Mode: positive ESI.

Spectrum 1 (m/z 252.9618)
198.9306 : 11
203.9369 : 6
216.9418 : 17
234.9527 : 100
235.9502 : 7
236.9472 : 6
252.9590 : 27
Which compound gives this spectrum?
Likely inorganic or metal-containing ion. Retention time: 0.1 min.

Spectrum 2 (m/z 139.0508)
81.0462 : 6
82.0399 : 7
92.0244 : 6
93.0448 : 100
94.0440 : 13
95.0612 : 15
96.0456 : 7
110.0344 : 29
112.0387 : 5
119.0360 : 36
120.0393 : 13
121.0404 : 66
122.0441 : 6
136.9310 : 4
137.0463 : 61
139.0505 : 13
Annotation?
[M+H]+ of C6H6N2O2, probably Urocanic acid, O=C(O)C=Cc1cnc[nH]1. Likely class: Azoles. Retention time: 0.3 min.
Possible structures for C6H6N2O2 [M+H]+ (probability): Urocanic acid, O=C(O)C=Cc1cnc[nH]1 (83%); 2-(1H-pyrimidin-6-ylidene)acetic acid, O=C(O)C=C1C=CN=CN1 (6%); other (11%)
Peaks: 81.0462: C4H5N2+ (loss of C2H2O2); 93.0448: C5H5N2+ (loss of CH2O2); 95.0612: C5H7N2+ (loss of CO2); 96.0456: C5H6NO+ (loss of HNCO); 121.0404: C6H5N2O+ (loss of H2O)

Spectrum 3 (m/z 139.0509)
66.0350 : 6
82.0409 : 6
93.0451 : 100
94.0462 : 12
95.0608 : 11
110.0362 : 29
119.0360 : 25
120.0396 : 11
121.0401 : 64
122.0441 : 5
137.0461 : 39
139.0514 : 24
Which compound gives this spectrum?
[M+H]+ of C6H6N2O2, probably Urocanic acid, O=C(O)C=Cc1cnc[nH]1. Likely class: Azoles. Retention time: 0.4 min.
Possible structures for C6H6N2O2 [M+H]+ (probability): Urocanic acid, O=C(O)C=Cc1cnc[nH]1 (83%); 2-(1H-pyrimidin-6-ylidene)acetic acid, O=C(O)C=C1C=CN=CN1 (6%); other (11%)
Peaks: 66.0350: C4H4N+ (loss of C2H3NO2); 93.0451: C5H5N2+ (loss of CH2O2); 95.0608: C5H7N2+ (loss of CO2); 121.0401: C6H5N2O+ (loss of H2O)

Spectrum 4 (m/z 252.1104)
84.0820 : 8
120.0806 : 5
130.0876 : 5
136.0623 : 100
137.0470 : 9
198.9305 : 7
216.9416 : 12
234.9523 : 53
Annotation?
[M+H]+ of C10H13N5O3, probably Deoxyadenosine, Nc1ncnc2c1ncn2C1CC(O)C(CO)O1. Retention time: 0.7 min.
Possible structures for C10H13N5O3 [M+H]+ (probability): Deoxyadenosine, Nc1ncnc2c1ncn2C1CC(O)C(CO)O1 (76%); other (24%)
Peaks: 84.0820: C5H10N+; 120.0806: C8H10N+; 130.0876: C6H12NO2+; 136.0623: C5H6N5+ protonated adenine; 137.0470: C5H5N4O+

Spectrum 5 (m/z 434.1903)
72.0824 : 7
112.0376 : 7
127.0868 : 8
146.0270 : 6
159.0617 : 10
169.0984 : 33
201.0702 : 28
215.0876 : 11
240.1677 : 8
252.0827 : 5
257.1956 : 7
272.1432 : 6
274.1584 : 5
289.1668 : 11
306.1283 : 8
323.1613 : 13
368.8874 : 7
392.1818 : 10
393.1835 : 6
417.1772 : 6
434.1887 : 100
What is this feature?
C17H32N5O4S2+; most likely C17H31N5O4S2 as [M+H]+. No structure assigned. This scan alone may not settle the call. Retention time: 0.7 min.
Peaks: 127.0868: C6H11N2O+; 146.0270: C5H8NO2S+; 169.0984: C8H13N2O2+; 240.1677: C7H22N5O4+; 272.1432: C12H22N3O2S+; 274.1584: C12H24N3O2S+; 306.1283: C15H20N3O2S+; 392.1818: C15H30N5O3S2+ (loss of C2H2O); 434.1887: C17H32N5O4S2+ (precursor)

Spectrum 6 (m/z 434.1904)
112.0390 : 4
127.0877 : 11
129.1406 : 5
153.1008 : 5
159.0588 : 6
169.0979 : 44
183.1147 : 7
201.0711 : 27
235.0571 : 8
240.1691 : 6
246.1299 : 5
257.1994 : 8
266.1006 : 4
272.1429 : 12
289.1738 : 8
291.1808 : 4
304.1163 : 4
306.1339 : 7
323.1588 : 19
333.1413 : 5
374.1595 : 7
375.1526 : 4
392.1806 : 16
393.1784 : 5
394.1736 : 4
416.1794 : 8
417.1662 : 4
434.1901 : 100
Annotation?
C17H32N5O4S2+; most likely C17H31N5O4S2 as [M+H]+. No structure assigned. Retention time: 1.0 min.
Peaks: 112.0390: C5H6NO2+; 127.0877: C6H11N2O+; 159.0588: C6H11N2OS+; 169.0979: C8H13N2O2+; 183.1147: C9H15N2O2+; 240.1691: C7H22N5O4+; 266.1006: C9H20N3O2S2+; 272.1429: C12H22N3O2S+; 304.1163: C12H22N3O2S2+; 323.1588: C12H27N4O2S2+; 374.1595: C16H28N3O3S2+ (loss of CH4N2O); 375.1526: C15H27N4O3S2+ (loss of C2H5NO); 392.1806: C15H30N5O3S2+ (loss of C2H2O); 416.1794: C17H30N5O3S2+ (loss of H2O); 417.1662: C17H29N4O4S2+ (loss of NH3); 434.1901: C17H32N5O4S2+ (precursor)

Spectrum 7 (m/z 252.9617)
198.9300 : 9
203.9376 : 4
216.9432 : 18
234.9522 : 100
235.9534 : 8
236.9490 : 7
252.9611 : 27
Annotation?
Likely inorganic or metal-containing ion. Retention time: 1.1 min.

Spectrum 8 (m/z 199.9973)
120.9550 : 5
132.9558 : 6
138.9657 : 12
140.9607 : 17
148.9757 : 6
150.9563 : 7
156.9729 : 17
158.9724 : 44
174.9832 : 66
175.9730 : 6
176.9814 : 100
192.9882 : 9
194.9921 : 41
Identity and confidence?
Likely inorganic or metal-containing ion. Retention time: 1.2 min.

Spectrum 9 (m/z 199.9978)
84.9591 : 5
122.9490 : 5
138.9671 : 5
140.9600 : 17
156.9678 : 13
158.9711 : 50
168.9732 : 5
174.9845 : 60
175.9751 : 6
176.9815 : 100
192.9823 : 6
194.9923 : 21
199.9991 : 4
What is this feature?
Likely inorganic or metal-containing ion. Retention time: 1.2 min.

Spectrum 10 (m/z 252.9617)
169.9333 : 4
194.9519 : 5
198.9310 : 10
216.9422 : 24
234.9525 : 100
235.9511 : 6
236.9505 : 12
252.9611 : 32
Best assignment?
Likely inorganic or metal-containing ion. Retention time: 1.3 min.

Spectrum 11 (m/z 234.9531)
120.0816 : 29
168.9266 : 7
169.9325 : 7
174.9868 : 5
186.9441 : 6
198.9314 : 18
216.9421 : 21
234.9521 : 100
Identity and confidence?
Likely inorganic or metal-containing ion. Retention time: 1.5 min.

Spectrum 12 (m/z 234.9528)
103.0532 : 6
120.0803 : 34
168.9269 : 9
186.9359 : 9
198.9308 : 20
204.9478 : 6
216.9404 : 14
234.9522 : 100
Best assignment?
Likely inorganic or metal-containing ion. Retention time: 1.7 min.

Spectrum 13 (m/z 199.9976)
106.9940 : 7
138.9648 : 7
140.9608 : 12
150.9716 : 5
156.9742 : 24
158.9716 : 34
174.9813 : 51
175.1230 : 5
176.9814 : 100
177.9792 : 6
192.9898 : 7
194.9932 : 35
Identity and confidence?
Likely inorganic or metal-containing ion. Retention time: 1.7 min.

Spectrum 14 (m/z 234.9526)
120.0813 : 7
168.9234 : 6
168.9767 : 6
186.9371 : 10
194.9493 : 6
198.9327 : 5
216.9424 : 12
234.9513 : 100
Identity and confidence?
Likely inorganic or metal-containing ion. Retention time: 1.8 min.

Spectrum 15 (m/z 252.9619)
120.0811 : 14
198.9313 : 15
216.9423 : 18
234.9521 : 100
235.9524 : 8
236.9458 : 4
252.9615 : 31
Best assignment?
Likely inorganic or metal-containing ion. Retention time: 1.8 min.

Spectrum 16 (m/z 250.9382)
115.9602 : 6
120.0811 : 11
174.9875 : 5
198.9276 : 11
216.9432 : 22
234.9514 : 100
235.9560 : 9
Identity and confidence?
Likely inorganic or metal-containing ion. Retention time: 1.8 min.

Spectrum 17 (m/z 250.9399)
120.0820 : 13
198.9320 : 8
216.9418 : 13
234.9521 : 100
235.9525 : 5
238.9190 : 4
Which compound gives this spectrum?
Likely inorganic or metal-containing ion. Retention time: 1.9 min.

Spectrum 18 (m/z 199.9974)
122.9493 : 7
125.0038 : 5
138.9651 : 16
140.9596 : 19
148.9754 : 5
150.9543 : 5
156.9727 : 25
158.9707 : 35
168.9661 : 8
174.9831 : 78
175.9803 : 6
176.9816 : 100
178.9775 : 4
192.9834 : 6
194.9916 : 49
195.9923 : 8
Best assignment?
Likely inorganic or metal-containing ion. Retention time: 1.9 min.

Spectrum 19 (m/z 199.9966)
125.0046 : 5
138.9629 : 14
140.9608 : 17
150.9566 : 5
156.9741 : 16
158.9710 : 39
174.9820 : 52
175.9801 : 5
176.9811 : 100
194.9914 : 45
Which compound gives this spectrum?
Likely inorganic or metal-containing ion. Retention time: 1.9 min.

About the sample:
Organism: Mus musculus
Acquired on: maXis
Study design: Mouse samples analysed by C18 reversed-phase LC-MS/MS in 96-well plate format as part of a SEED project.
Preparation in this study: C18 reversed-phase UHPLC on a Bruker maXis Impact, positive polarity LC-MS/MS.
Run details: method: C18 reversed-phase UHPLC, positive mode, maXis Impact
Data set: SEED - select analysis files
